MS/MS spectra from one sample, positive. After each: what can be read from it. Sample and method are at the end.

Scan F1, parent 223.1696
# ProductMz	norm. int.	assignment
67.055	24	C5H7+
81.070	29	C6H9+
93.070	43	C7H9+
95.086	35	C7H11+
107.086	40	C8H11+
109.101	28	C8H13+
121.065	28	C8H9O+
121.101	34	C9H13+
149.023	100
163.075	25
163.148	34	C12H19+ (loss of C2H4O2)
181.086	58
205.159	31	C14H21O+ (loss of H2O)
223.169	30	C14H23O2+ (precursor)
-> Ion formula C14H23O2+; adduct and structure open. Eluted at 3.3 min.

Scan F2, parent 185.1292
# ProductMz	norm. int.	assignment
83.086	8	C6H11+
84.960	14
98.060	6	C5H8NO+ (loss of C4H9NO)
100.076	7	C5H10NO+ (loss of C4H7NO)
107.086	7	C8H11+ (loss of CH6N2O2)
109.065	5	C7H9O+ (loss of C2H8N2O)
114.128	33	C7H16N+ (loss of C2HNO2)
115.131	4
121.101	4
125.107	25	C7H13N2+ (loss of C2H4O2)
126.091	100	C7H12NO+ (loss of C2H5NO)
143.118	13	C7H15N2O+ (loss of C2H2O)
167.107	5
185.129	18	C9H17N2O2+ (precursor)
-> Ion C9H17N2O2+, likely [M+H]+ of C9H16N2O2; structure open. Eluted at 3.3 min.
Structure candidates for C9H16N2O2 [M+H]+, most likely first: N-[3-(2-oxopyrrolidin-1-yl)propyl]acetamide, CC(=O)NCCCN1CCCC1=O 20%; something else 80%

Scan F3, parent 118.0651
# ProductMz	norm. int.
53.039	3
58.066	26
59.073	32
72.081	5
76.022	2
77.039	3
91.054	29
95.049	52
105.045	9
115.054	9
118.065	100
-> Ion formula C8H8N+; adduct and structure open. Eluted at 3.4 min.

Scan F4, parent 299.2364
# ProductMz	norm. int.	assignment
81.070	100	C6H9+
85.029	48
85.065	23	C5H9O+
95.086	13	C7H11+
131.086	11	C10H11+
135.117	10	C10H15+
139.112	12	C9H15O+
145.101	11	C11H13+
159.117	13	C12H15+
161.133	14	C12H17+
199.148	10	C15H19+
241.143	16
281.226	43	C21H29+ (loss of H2O)
299.236	40	C21H31O+ (precursor)
-> Tentatively pregnenolone, CC(=O)C1CCC2C3CC=C4CC(O)CCC4(C)C3CCC12C (C21H32O2, [M+H-H2O]+). Likely class: Steroids and steroid derivatives. Eluted at 3.5 min.
Structure candidates, most likely first: pregnenolone, CC(=O)C1CCC2C3CC=C4CC(O)CCC4(C)C3CCC12C as [M+H-H2O]+ 67%; CC(=O)C1CCC2C3C=CC4=CCCCC4(C)C3CCC12C as [M+H]+ 16%; something else 17%

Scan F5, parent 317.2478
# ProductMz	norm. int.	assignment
81.070	44	C6H9+
85.029	52	C4H5O2+
95.086	34	C7H11+
107.086	30	C8H11+
133.101	31	C10H13+
149.133	36	C11H17+
159.117	28	C12H15+
161.133	31	C12H17+
235.170	31	C15H23O2+ (loss of C6H10)
263.164	100
281.176	36
281.226	95	C21H29+ (loss of 2 H2O)
299.236	85	C21H31O+ (loss of H2O)
317.247	44	C21H33O2+ (precursor)
-> Ion formula C21H33O2+; adduct and structure open. This scan alone may not settle the call. Eluted at 3.7 min.

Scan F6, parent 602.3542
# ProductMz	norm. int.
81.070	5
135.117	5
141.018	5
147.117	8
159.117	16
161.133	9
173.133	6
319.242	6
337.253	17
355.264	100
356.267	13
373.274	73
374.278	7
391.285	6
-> Ion formula C30H52NO11+; adduct and structure open. Eluted at 3.7 min.

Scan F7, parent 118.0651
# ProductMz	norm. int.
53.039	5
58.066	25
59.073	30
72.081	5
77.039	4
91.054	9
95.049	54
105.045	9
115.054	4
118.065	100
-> Ion formula C8H8N+; adduct and structure open. Eluted at 3.7 min.

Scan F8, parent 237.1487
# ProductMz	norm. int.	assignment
81.070	39	C6H9+
93.070	38	C7H9+
95.086	53	C7H11+
109.101	44	C8H13+
135.081	77	C9H11O+
150.008	100
159.117	38	C12H15+ (loss of C2H6O3)
168.018	46
173.133	44	C13H17+ (loss of CH2O2 + H2O)
177.128	82	C12H17O+ (loss of C2H4O2)
181.086	86	C10H13O3+ (loss of C4H8)
191.143	43	C13H19O+ (loss of CH2O2)
219.138	77	C14H19O2+ (loss of H2O)
237.148	93	C14H21O3+ (precursor)
-> Ion formula C14H21O3+; adduct and structure open. Eluted at 4.1 min.

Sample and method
Species: Homo sapiens
Mass spectrometer: Q Exactive
Preparation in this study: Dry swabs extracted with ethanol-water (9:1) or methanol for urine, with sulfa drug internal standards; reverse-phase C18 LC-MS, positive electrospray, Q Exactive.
Material: urine
Method: C18 positive ESI, Q Exactive
Extract: methanol
Clinical group: healthy
Project: Amerindians UrbanizationGradient
